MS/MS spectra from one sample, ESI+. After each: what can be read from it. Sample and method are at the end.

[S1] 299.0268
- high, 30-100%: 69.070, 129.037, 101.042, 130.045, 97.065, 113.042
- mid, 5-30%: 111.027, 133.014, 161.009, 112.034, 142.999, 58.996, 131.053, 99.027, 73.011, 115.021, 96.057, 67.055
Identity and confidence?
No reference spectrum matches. Ranked ion formulas (unconfirmed): C10H11N4O3S2+ 0.44. By mass alone: 97.065 C6H9O+, 69.070 C5H9+, 67.055 C5H7+. Retention 6.8 min.

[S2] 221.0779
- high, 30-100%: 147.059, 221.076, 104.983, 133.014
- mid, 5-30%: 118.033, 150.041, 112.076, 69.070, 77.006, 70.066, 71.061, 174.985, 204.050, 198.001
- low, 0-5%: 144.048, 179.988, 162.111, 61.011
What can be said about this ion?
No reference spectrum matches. Ranked ion formulas (unconfirmed): C8H17N2OS2+ 0.71. If right, neutral C8H16N2OS2, [M+H]+. Under C8H17N2OS2+: main product ions: 150.041 C5H12NS2+, 147.059 C5H11N2OS+, 144.048 C6H10NOS+, 133.014 C5H9S2+, 118.033 C4H8NOS+, 112.076 C6H10NO+, 104.983 C3H5S2+, 77.006 C2H5OS+, 71.061 C3H7N2+, 70.066 C4H8N+, 69.070 C5H9+. Retention 6.9 min.

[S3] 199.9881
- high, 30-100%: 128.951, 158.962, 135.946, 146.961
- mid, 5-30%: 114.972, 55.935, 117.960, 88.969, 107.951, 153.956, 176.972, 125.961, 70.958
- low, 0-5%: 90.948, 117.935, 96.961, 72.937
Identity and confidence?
Reads as inorganic or metal-containing ion. Retention 7.1 min.

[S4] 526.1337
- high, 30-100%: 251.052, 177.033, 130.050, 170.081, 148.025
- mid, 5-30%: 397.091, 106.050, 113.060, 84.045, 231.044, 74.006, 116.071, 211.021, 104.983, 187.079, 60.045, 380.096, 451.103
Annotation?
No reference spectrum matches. No confident formula. Losses from the precursor: C5H7NO3 to 397.091. By mass alone: 170.081 C8H12NO3+, 130.050 C5H8NO3+, 116.071 C5H10NO2+, 113.060 C6H9O2+, 106.050 C3H8NO3+, 84.045 C4H6NO+, 60.045 C2H6NO+. Retention 6.6 min.

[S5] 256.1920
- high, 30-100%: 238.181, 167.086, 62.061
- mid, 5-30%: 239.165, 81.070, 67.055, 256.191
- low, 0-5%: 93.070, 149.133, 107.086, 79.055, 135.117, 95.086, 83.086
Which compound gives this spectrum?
A weak lead: NAE 12:2;O, C14H25NO3, [M+H]+. Retention 7.1 min.
Peak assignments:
62.061: C2H8NO+
67.055: C5H7+
81.070: C6H9+
93.070: C7H9+
149.133: C11H17+
238.181: C14H24NO2+
239.165: C14H23O3+
256.191: C14H26NO3+ precursor

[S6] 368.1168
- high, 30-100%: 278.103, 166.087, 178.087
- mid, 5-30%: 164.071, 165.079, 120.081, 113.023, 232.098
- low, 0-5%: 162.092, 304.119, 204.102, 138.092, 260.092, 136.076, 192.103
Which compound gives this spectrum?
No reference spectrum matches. Ranked ion formulas (unconfirmed): C17H22NO6S+ 0.86. Under C17H22NO6S+: fragment formulas: 278.103 C14H16NO5+, 232.098 C13H14NO3+, 178.087 C10H12NO2+, 166.087 C9H12NO2+, 164.071 C9H10NO2+, 120.081 C8H10N+, 113.023 C5H5O3+. Retention 6.8 min.

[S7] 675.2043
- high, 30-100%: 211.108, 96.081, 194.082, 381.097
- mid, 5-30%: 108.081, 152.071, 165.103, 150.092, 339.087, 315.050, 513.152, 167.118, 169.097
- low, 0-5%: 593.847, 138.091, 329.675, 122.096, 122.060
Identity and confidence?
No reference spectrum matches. Ranked ion formulas (unconfirmed): C31H35N2O15+ 0.56. Under C31H35N2O15+: peaks explained: 513.152 C25H25N2O10+, 381.097 C21H17O7+, 339.087 C19H15O6+, 315.050 C16H11O7+, 211.108 C10H15N2O3+, 194.082 C10H12NO3+, 169.097 C8H13N2O2+, 167.118 C9H15N2O+, 165.103 C9H13N2O+, 152.071 C8H10NO2+, 150.092 C9H12NO+, 108.081 C7H10N+, 96.081 C6H10N+. Retention 6.8 min.

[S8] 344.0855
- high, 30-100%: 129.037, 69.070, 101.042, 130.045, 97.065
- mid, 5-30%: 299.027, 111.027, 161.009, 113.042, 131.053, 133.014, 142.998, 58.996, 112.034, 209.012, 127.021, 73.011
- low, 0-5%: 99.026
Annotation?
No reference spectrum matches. Ranked ion formulas (unconfirmed): C20H14N3OS+ 0.58. If right, neutral C20H13N3OS, [M+H]+. Under C20H14N3OS+: fragments: 127.021 C6H7OS+, 111.027 C6H7S+, 73.011 C3H5S+, 58.996 C2H3S+. Losses from the precursor: C2H7N to 299.027. Retention 6.9 min.

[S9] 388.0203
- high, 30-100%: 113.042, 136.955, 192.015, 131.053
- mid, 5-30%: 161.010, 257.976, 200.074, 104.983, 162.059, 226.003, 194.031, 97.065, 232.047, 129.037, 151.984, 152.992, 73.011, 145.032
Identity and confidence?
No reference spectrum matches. No confident formula. By mass alone: 97.065 C6H9O+. Retention 7.0 min.

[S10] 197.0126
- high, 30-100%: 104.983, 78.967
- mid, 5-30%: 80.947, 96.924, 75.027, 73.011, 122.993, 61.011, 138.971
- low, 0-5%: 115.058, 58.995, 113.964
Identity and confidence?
Best ion formula, uncertain: C6H13OS3+. Retention 6.7 min.
Peak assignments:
61.011: C2H5S+
73.011: C3H5S+
75.027: C3H7S+
78.967: CH3S2+
80.947: HOS2+
104.983: C3H5S2+
115.058: C6H11S+
122.993: C3H7OS2+
138.971: C3H7S3+
Possible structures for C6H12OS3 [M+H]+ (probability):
C=CC[S+]([O-])C(CS)CS (in silico): 0.09
CC=CSSSCC(C)O (in silico): 0.03
not listed: 0.88

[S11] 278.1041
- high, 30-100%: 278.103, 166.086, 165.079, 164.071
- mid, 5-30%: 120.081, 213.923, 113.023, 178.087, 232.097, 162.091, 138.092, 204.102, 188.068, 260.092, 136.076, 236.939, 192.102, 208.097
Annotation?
C14H16NO5+; most likely C14H15NO5 as [M+H]+. No structure assigned. Retention 6.8 min.
Peak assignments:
113.023: C5H5O3+
120.081: C8H10N+
136.076: C8H10NO+
138.092: C8H12NO+
162.091: C10H12NO+
164.071: C9H10NO2+
165.079: C9H11NO2+•
166.086: C9H12NO2+
178.087: C10H12NO2+
192.102: C11H14NO2+
204.102: C12H14NO2+
208.097: C11H14NO3+
232.097: C13H14NO3+
260.092: C14H14NO4+
278.103: C14H16NO5+ precursor

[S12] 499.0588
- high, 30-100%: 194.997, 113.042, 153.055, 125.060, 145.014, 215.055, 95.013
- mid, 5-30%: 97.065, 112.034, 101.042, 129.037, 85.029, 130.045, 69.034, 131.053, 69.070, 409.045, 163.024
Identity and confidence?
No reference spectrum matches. No confident formula. By mass alone: 153.055 C8H9O3+, 125.060 C7H9O2+, 97.065 C6H9O+, 95.013 C5H3O2+, 85.029 C4H5O2+, 69.070 C5H9+, 69.034 C4H5O+. Retention 6.9 min.

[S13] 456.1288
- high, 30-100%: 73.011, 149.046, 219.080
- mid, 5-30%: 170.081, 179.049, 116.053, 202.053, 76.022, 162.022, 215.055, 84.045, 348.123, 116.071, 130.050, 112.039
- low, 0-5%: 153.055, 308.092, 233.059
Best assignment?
C16H30N3O6S3+; most likely C16H29N3O6S3 as [M+H]+. No structure assigned. Retention 6.8 min.
Peak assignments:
73.011: C3H5S+
76.022: C2H6NS+
84.045: C4H6NO+
112.039: C5H6NO2+
116.053: C5H10NS+
116.071: C5H10NO2+
130.050: C5H8NO3+
153.055: C8H9O3+
162.022: C5H8NO3S+
170.081: C8H12NO3+
202.053: C8H12NO3S+
Possible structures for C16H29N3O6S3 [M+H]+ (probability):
CCCSSC(CC)SCC(NC(=O)CCC(N)C(=O)O)C(=O)NCC(=O)O (in silico): 0.11
not listed: 0.89

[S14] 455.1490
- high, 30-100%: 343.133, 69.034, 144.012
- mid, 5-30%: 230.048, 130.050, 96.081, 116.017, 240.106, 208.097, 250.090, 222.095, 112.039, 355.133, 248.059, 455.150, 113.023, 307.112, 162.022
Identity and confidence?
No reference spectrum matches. Ranked ion formulas (unconfirmed): C20H27N2O8S+ 0.69. If right, neutral C20H26N2O8S, [M+H]+. Under C20H27N2O8S+: peaks explained: 355.133 C16H23N2O5S+, 343.133 C15H23N2O5S+, 307.112 C15H19N2O3S+, 250.090 C13H16NO2S+, 248.059 C9H14NO5S+, 240.106 C12H18NO2S+, 230.048 C9H12NO4S+, 222.095 C12H16NOS+, 208.097 C11H14NO3+, 162.022 C5H8NO3S+, 144.012 C5H6NO2S+, 130.050 C5H8NO3+, 116.017 C4H6NOS+, 113.023 C5H5O3+, 112.039 C5H6NO2+, 96.081 C6H10N+, 69.034 C4H5O+. Retention 7.0 min.

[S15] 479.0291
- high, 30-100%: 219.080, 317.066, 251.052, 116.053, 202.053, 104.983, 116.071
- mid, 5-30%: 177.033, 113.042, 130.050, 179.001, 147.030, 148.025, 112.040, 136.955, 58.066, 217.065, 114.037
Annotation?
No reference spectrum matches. No confident formula. By mass alone: 130.050 C5H8NO3+, 116.071 C5H10NO2+, 112.040 C5H6NO2+, 58.066 C3H8N+. Retention 6.9 min.

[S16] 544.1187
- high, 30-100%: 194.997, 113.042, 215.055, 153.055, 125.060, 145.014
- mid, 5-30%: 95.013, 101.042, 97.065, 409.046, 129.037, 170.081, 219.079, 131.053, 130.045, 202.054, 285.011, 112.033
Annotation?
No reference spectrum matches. No confident formula. By mass alone: 170.081 C8H12NO3+, 153.055 C8H9O3+, 125.060 C7H9O2+, 97.065 C6H9O+, 95.013 C5H3O2+. Retention 6.9 min.

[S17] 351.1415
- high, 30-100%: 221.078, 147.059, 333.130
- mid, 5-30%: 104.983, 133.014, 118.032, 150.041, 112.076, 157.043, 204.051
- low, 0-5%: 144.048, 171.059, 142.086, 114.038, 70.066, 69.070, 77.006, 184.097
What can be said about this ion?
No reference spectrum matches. Ranked ion formulas (unconfirmed): C14H27N2O4S2+ 0.22. Losses from the precursor: H2O to 333.130. By mass alone: 112.076 C6H10NO+. Retention 6.9 min.

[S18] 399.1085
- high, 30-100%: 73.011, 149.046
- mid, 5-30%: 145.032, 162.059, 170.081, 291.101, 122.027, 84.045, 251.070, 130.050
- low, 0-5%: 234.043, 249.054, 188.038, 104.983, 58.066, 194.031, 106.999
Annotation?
Best ion formula, uncertain: C14H27N2O5S3+. Retention 6.9 min.
Peak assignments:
73.011: C3H5S+
84.045: C4H6NO+
122.027: C3H8NO2S+
130.050: C5H8NO3+
145.032: C6H9O2S+
162.059: C6H12NO2S+
170.081: C8H12NO3+
Possible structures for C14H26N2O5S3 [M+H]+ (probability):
CCCSSC(CC)SCC(NC(=O)CCC(N)C(=O)O)C(=O)O (in silico): 0.17
not listed: 0.83

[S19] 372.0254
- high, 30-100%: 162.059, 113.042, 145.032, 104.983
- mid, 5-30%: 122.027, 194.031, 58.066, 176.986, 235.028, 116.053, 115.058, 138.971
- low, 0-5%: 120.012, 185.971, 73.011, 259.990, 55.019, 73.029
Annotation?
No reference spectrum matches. No confident formula. By mass alone: 58.066 C3H8N+. Retention 7.1 min.

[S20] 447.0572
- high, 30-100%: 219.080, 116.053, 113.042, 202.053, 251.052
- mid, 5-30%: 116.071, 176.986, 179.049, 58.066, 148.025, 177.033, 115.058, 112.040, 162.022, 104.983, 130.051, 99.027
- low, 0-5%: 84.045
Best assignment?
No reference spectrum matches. No confident formula. By mass alone: 130.051 C5H8NO3+, 116.071 C5H10NO2+, 112.040 C5H6NO2+, 58.066 C3H8N+. Retention 6.7 min.

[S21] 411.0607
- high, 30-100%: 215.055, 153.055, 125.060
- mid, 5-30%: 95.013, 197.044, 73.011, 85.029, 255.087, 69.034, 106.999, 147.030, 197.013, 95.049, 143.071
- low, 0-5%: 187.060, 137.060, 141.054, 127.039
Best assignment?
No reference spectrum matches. Ranked ion formulas (unconfirmed): C15H15N4O8S+ 0.58. If right, neutral C15H14N4O8S, [M+H]+. Under C15H15N4O8S+: assigned ions: 215.055 C9H11O6+, 197.044 C9H9O5+, 197.013 C6H5N4O2S+, 187.060 C8H11O5+, 153.055 C8H9O3+, 143.071 C7H11O3+, 141.054 C7H9O3+, 137.060 C8H9O2+, 125.060 C7H9O2+, 106.999 C2H3O5+, 95.049 C6H7O+, 95.013 C5H3O2+, 85.029 C4H5O2+, 73.011 C3H5S+, 69.034 C4H5O+. Retention 6.7 min.

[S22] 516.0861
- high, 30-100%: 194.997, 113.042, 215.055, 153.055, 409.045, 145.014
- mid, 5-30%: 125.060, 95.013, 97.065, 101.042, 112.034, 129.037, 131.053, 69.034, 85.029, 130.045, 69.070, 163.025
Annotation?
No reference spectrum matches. No confident formula. By mass alone: 153.055 C8H9O3+, 125.060 C7H9O2+, 97.065 C6H9O+, 95.013 C5H3O2+, 85.029 C4H5O2+, 69.070 C5H9+, 69.034 C4H5O+. Retention 7.0 min.

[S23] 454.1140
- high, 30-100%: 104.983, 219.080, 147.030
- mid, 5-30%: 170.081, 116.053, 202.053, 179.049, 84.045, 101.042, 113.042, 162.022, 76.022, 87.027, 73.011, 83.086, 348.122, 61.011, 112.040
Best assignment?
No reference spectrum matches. Ranked ion formulas (unconfirmed): C24H24NO4S2+ 0.48. By mass alone: 170.081 C8H12NO3+, 112.040 C5H6NO2+, 84.045 C4H6NO+, 83.086 C6H11+. Retention 6.7 min.

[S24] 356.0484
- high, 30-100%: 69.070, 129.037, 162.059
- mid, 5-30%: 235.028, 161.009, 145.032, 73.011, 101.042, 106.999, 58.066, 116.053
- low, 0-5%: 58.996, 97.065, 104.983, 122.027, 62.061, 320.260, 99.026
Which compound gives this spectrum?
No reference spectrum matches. No confident formula. By mass alone: 69.070 C5H9+, 58.066 C3H8N+. Retention 7.0 min.

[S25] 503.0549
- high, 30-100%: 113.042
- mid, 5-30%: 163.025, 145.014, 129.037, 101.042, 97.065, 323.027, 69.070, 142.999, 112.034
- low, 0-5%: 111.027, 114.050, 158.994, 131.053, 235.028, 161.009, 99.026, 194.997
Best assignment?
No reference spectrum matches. No confident formula. By mass alone: 97.065 C6H9O+, 69.070 C5H9+. Retention 7.0 min.

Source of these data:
Instrument: Q Exactive
Material: Onions
Extract: methanol-water 1:1
Method: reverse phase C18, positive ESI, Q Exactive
Data set: Burger ingredients common human diet
